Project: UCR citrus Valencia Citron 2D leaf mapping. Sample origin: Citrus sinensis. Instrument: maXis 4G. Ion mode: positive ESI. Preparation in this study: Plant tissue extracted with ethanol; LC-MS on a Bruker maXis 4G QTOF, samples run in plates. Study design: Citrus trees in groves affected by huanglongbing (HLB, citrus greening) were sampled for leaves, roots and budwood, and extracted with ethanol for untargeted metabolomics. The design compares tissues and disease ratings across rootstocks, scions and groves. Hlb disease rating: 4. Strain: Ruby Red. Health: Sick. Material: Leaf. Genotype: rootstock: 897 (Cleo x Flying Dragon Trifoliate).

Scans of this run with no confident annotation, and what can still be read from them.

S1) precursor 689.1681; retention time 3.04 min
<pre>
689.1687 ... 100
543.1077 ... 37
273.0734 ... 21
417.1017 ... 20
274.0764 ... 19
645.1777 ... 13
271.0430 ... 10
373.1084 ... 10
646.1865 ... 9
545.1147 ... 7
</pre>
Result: Composition C30H34NaO17+; not identified further. Estimated probability 0.92.
Annotated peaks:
- 689.1687 precursor
- 645.1777 C29H34NaO15+
- 417.1017 C15H22NaO12+
- 373.1084 C23H17O5+
- 273.0734 C13H14NaO5+
- 271.0430 C9H12NaO8+

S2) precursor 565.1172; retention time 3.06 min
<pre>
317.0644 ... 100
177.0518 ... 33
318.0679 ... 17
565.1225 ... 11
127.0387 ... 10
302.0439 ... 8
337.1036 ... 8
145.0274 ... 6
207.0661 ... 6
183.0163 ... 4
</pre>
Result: Composition C25H25O15+; not identified further.

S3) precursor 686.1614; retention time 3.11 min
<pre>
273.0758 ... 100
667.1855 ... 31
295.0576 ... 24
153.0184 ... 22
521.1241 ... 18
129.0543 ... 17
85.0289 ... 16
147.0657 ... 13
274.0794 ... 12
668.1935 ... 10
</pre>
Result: Small ions: 147.0657 C6H11O4+, 129.0543 C6H9O3+, 85.0289 C4H5O2+. Formula: undetermined. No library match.

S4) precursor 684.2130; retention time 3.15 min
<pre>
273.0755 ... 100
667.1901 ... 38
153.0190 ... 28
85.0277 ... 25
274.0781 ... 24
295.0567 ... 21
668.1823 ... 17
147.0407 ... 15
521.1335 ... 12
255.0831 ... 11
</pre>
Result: Tentatively 6''-O-Malonylnaringin, CC1OC(OC2C(Oc3cc(O)c4c(c3)OC(c3ccc(O)cc3)CC4=O)OC(COC(=O)CC(=O)O)C(O)C2O)C(O)C(O)C1O or a related isomer (C30H34O17, [M+NH4]+). Likely class: Flavonoids. Estimated probability 0.56.
Ranked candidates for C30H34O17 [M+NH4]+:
- 6''-O-Malonylnaringin, CC1OC(OC2C(Oc3cc(O)c4c(c3)OC(c3ccc(O)cc3)CC4=O)OC(COC(=O)CC(=O)O)C(O)C2O)C(O)C(O)C1O: 56%
- other: 44%
Annotated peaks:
- 668.1823 C29H34NO17+
- 521.1335 C27H23NO10+•
- 273.0755 C15H13O5+
- 153.0190 C7H5O4+
- 85.0277 C4H5O2+

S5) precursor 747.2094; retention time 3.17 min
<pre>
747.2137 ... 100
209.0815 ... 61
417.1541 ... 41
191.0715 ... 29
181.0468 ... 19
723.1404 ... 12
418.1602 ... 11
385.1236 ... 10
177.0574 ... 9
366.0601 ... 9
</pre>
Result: Tentatively Melitidin, CC1OC(OC2C(Oc3cc(O)c4c(c3)OC(c3ccc(O)cc3)CC4=O)OC(COC(=O)CC(C)(O)CC(=O)O)C(O)C2O)C(O)C(O)C1O or a related isomer (C33H40O18, [M+Na]+). This ion alone may not settle the call. Estimated probability 0.58.
Annotated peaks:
- 747.2137 precursor
- 417.1541 C22H25O8+
- 385.1236 C28H17O2+
- 209.0815 C11H13O4+
- 181.0468 C7H10NaO4+

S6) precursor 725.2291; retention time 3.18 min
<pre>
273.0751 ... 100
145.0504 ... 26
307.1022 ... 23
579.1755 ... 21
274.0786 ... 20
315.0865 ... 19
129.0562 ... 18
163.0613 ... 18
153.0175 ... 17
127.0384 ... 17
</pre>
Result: Tentatively Melitidin, CC1OC(OC2C(Oc3cc(O)c4c(c3)OC(c3ccc(O)cc3)CC4=O)OC(COC(=O)CC(C)(O)CC(=O)O)C(O)C2O)C(O)C(O)C1O or a related isomer (C33H40O18, [M+H]+). A better scan would help confirm this. Estimated probability 0.69.
Ranked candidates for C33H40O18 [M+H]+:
- Melitidin, CC1OC(OC2C(Oc3cc(O)c4c(c3)OC(c3ccc(O)cc3)CC4=O)OC(COC(=O)CC(C)(O)CC(=O)O)C(O)C2O)C(O)C(O)C1O: 29%
- CC1OC(OC2C(Oc3cc(O)c4c(c3)OC(c3ccc(O)cc3)CC4=O)OC(CO)C(OC(=O)CC(C)(O)CC(=O)O)C2O)C(O)C(O)C1O: 7%
- CC1OC(OC2C(O)C(Oc3cc(O)c4c(c3)OC(c3ccc(O)cc3)CC4=O)OC(CO)C2OC(=O)CC(C)(O)CC(=O)O)C(O)C(O)C1O: 4%
- other: 60%
Annotated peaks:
- 315.0865 C17H15O6+
- 307.1022 C12H19O9+
- 273.0751 C15H13O5+
- 153.0175 C7H5O4+
- 145.0504 C6H9O4+
- 127.0384 C6H7O3+

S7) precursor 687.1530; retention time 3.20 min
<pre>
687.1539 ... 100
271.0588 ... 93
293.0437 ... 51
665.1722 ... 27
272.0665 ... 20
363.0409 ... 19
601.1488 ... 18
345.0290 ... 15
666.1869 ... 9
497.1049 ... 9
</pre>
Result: Tentatively Apigenin 7-(6''-malonylneohesperidoside), CC1OC(OC2C(Oc3cc(O)c4c(=O)cc(-c5ccc(O)cc5)oc4c3)OC(COC(=O)CC(=O)O)C(O)C2O)C(O)C(O)C1O or a related isomer (C30H32O17, [M+Na]+). Likely class: Flavonoids. Estimated probability 0.51.
Annotated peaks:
- 687.1539 precursor
- 497.1049 C23H22NaO11+
- 345.0290 C7H14NaO14+
- 272.0665 C13H13NaO5+•
- 271.0588 C13H12NaO5+

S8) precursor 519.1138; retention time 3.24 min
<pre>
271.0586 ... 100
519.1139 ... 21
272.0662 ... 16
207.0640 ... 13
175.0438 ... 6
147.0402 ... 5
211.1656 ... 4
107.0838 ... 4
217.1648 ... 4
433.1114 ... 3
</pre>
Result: Ion C24H23O13+, likely [M+H]+ of C24H22O13; structure open.

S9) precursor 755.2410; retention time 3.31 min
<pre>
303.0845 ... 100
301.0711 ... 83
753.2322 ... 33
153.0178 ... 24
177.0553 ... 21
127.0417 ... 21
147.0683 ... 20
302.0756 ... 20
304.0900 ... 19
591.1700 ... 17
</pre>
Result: Composition C34H43O19+; not identified further. A better scan would help confirm this.

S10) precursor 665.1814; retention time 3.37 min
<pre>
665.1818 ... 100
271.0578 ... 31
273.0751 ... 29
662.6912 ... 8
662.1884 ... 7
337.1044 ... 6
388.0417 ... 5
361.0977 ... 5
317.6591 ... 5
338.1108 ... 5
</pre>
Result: Tentative composition C32H34NaO14+. This ion alone may not settle the call. Estimated probability 0.76.
Annotated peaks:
- 665.1818 precursor
- 361.0977 C11H21O13+
- 337.1044 C18H18NaO5+
- 273.0751 C15H13O5+
- 271.0578 C13H12NaO5+

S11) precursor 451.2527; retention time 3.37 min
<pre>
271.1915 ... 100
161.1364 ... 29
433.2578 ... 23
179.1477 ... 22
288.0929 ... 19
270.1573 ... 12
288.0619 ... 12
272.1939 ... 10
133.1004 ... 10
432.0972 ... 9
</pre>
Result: Tentative composition C21H39O10+. A better scan would help confirm this. Some main peaks are unassigned, so the spectrum may be mixed.

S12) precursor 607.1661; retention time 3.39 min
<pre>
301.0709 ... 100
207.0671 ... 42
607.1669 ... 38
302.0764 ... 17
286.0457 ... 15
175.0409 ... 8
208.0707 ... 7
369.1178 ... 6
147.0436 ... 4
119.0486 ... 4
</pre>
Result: Ion C28H31O15+, likely [M+H]+ of C28H30O15; structure open. Likely class: Flavonoids. Estimated probability 0.78.
Ranked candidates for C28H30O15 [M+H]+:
- COc1cc(-c2cc(=O)c3c(O)cc(O)cc3o2)ccc1OC1OC(COC(=O)CC(C)(O)CC(=O)O)C(O)C(O)C1O: 6%
- Oxytroflavoside D, COc1cc(O)c2c(=O)c(OC3OC(COC(=O)CC(C)(O)CC(=O)O)C(O)C(O)C3O)c(-c3ccc(O)cc3)oc2c1: 4%
- other: 90%
Annotated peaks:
- 607.1669 precursor
- 369.1178 C17H21O9+
- 301.0709 C16H13O6+
- 147.0436 C9H7O2+

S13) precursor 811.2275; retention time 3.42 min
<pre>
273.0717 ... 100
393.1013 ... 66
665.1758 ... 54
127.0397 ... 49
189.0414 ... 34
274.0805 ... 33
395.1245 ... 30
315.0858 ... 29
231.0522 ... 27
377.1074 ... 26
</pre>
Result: Composition C36H43O21+; not identified further. A better scan would help confirm this.

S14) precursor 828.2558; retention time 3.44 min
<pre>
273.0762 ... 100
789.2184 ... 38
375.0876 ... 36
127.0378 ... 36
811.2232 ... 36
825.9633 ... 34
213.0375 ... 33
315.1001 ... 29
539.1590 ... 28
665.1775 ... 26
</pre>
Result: Tentative composition C36H46NO21+. This ion alone may not settle the call.

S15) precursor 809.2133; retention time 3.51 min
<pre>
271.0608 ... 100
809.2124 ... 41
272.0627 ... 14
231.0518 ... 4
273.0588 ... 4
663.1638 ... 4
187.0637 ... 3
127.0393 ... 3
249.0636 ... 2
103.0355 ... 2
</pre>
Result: Tentative composition C36H41O21+. Estimated probability 0.59.
Annotated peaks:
- 809.2124 precursor
- 271.0608 C15H11O5+

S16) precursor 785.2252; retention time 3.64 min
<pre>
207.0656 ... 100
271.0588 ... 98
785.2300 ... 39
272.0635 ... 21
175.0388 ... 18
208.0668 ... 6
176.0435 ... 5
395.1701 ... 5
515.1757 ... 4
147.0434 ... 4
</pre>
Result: Ion C38H41O18+, likely [M+H]+ of C38H40O18; structure open.

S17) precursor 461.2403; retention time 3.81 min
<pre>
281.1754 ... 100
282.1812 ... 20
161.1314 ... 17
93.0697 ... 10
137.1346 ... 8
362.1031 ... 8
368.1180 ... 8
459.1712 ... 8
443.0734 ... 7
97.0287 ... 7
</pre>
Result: Small ions: 97.0287 C5H5O2+, 93.0697 C7H9+. Formula: undetermined. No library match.

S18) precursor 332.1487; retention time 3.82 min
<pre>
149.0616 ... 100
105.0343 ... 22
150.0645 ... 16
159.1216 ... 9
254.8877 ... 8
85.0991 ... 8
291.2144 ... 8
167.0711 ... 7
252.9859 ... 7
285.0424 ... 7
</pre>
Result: Tentative composition C18H22NO5+. A better scan would help confirm this. Some main peaks are unassigned, so the spectrum may be mixed.

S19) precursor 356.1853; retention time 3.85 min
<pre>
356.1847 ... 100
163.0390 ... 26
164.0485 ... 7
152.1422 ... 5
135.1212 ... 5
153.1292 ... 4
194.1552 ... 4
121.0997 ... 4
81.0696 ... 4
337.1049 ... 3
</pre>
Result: Tentative composition C21H26NO4+.

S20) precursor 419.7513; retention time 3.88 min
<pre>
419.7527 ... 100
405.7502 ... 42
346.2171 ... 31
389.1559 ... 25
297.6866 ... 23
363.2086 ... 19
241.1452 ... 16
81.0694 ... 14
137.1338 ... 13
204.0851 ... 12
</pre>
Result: Small ions: 81.0694 C6H9+. Formula: undetermined. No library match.

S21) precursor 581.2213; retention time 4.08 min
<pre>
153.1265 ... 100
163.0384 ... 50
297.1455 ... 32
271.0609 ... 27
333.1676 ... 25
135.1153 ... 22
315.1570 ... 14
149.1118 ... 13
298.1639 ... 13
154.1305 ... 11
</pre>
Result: Tentative composition C26H38NaO13+. Estimated probability 0.82.
Annotated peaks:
- 333.1676 C17H26NaO5+
- 315.1570 C17H24NaO4+
- 297.1455 C17H22NaO3+
- 271.0609 C15H11O5+
- 163.0384 C9H7O3+

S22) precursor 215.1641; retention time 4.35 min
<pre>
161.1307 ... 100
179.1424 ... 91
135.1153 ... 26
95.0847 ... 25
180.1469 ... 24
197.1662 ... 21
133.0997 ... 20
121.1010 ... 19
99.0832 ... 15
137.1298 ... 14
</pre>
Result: Ion C12H23O3+, likely [M+H]+ of C12H22O3; structure open.

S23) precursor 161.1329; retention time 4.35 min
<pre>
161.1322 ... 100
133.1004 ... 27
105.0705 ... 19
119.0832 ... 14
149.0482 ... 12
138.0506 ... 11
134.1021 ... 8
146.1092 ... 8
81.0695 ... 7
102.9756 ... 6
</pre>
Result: Composition C12H17+; not identified further. A better scan would help confirm this. Estimated probability 0.96.
Ranked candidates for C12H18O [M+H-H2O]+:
- CC1(C)C2CC=C(C3(O)CC3)C1C2: 12%
- 2-ethenyl-6-ethylidenebicyclo[2.2.2]octan-2-ol, C=CC1(O)CC2CCC1C(=CC)C2: 7%
- other: 81%
Annotated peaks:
- 161.1322 precursor
- 146.1092 C11H14+•
- 133.1004 C10H13+
- 105.0705 C8H9+
- 81.0695 C6H9+

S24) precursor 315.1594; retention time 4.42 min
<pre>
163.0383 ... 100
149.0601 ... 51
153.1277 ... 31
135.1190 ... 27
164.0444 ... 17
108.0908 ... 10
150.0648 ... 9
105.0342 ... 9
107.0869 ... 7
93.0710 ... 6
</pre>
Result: Ion C19H23O4+, likely [M+H]+ of C19H22O4; structure open. A better scan would help confirm this. Estimated probability 0.74.
Annotated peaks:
- 163.0383 C9H7O3+
- 153.1277 C10H17O+
- 149.0601 C9H9O2+
- 105.0342 C7H5O+
- 93.0710 C7H9+

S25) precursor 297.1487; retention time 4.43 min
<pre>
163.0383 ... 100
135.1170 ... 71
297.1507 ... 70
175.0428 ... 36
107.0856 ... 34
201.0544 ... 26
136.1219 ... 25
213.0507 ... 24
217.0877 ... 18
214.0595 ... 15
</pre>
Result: Small ions: 135.1170 C10H15+, 107.0856 C8H11+. Formula: undetermined. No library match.

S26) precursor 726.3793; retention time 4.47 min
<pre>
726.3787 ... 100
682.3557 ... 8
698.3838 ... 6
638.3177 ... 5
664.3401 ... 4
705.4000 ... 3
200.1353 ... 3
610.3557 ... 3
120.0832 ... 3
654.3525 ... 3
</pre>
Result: Ion C34H53N7NaO9+, likely [M+Na]+ of C34H53N7O9; structure open. Likely class: Carboxylic acids and derivatives. This ion alone may not settle the call. Estimated probability 0.83.
Annotated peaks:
- 726.3787 precursor
- 698.3838 C33H53N7NaO8+
- 654.3525 C34H48N5O8+

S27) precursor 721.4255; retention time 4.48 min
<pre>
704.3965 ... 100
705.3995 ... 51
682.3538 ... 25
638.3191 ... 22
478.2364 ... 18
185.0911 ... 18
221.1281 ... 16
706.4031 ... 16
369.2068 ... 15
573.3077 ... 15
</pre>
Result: Tentative composition C34H57N8O9+. This ion alone may not settle the call. Estimated probability 0.81.
Annotated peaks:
- 704.3965 C34H54N7O9+
- 221.1281 C12H17N2O2+
- 185.0911 C6H11N5O2+•

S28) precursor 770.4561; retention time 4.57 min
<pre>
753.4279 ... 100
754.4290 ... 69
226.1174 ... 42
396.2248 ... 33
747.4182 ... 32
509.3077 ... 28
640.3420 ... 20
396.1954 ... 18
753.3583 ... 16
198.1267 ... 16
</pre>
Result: Tentative composition C38H60N9O8+. This ion alone may not settle the call. Estimated probability 0.89.
Annotated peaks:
- 753.4279 C38H57N8O8+
- 509.3077 C24H41N6O6+
- 226.1174 C8H14N6O2+•

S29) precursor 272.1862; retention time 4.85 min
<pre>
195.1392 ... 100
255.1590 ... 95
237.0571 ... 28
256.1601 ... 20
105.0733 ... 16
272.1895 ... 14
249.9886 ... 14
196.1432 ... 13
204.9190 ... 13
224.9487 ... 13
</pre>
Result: Tentative composition C14H26NO4+. A better scan would help confirm this.

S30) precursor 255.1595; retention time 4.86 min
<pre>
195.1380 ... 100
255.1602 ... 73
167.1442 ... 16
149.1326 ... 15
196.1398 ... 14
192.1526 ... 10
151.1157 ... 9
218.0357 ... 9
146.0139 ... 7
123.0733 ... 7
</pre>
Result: Ion C14H23O4+, likely [M+H]+ of C14H22O4; structure open. A better scan would help confirm this. Estimated probability 0.85.
Annotated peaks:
- 255.1602 precursor
- 195.1380 C12H19O2+
- 167.1442 C11H19O+
- 149.1326 C11H17+

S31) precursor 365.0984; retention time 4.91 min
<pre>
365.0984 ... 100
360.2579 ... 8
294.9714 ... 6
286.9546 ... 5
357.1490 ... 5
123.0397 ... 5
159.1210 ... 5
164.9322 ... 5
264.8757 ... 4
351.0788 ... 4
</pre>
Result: Tentative composition C19H18NaO6+. This ion alone may not settle the call.

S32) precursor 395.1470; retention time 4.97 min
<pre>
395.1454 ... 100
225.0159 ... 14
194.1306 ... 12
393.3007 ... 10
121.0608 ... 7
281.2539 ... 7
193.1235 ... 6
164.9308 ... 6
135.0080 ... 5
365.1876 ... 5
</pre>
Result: Ion C21H24NaO6+, likely [M+Na]+ of C21H24O6; structure open.

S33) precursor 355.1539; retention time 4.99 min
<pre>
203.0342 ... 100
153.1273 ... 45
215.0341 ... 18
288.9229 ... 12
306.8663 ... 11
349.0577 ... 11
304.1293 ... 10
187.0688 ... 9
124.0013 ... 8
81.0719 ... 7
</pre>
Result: Ion C21H23O5+, likely [M+H]+ of C21H22O5; structure open. Likely class: Coumarins and derivatives. Estimated probability 0.82.
Ranked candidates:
- Epoxybergamottin, CC(=CCOc1c2ccoc2cc2oc(=O)ccc12)CCC1OC1(C)C as [M+H]+: 14%
- 6',7'-Dihydroxybergamottin, CC(=CCOc1c2ccoc2cc2oc(=O)ccc12)CCC(O)C(C)(C)O as [M+H-H2O]+: 13%
- CC(=CCOc1c2occc2cc2ccc(=O)oc12)CC=CC(C)(C)O as [M+H]+: 7%
- CC(=CCOc1c2ccoc2cc2oc(=O)ccc12)CC=CC(C)(C)O as [M+H]+: 7%
- Aurantiumal, CC(=CCOc1c2ccoc2cc2oc(=O)ccc12)CCC(C)(C)C=O as [M+H]+: 5%
- other: 54%
Annotated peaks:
- 215.0341 C12H7O4+
- 203.0342 C11H7O4+
- 153.1273 C10H17O+

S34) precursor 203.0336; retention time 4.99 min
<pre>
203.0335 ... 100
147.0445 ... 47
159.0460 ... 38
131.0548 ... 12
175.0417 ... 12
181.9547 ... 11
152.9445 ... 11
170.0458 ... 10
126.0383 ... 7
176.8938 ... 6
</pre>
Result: Composition C11H7O4+; not identified further. A better scan would help confirm this.
